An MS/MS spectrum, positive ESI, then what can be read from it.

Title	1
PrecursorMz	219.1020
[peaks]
73.066;98 [C4H9O+ loss of C9H6O2]
91.055;100 [C7H7+ loss of C6H8O3]
101.024;15 [C4H5O3+ loss of C9H10]
101.060;85 [C5H9O2+ loss of C8H6O]
103.040;11 [C4H7O3+ loss of C9H8]
107.050;10 [C7H7O+ loss of C6H8O2]
115.076;27 [C6H11O2+ loss of C7H4O]
117.055;10 [C5H9O3+ loss of C8H6]
121.029;16 [C7H5O2+ loss of C6H10O]
127.076;12 [C7H11O2+ loss of C6H4O]
129.055;14 [C6H9O3+ loss of C7H6]
173.117;46
203.143;10
205.159;58
//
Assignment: Ion formula probably C13H15O3+. Confidence 0.55. It comes off at 301 s.

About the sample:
Organism or sample type: Fusarium fujikuroi
MS platform: Q Exactive
Sample metadata: medium: high-nitrogen ICI medium (60 mM NH4NO3); treatment: conditioned medium of R. solanacearum GMI1000 (ralsolamycin producer); material: culture extract
Title: Fusarium
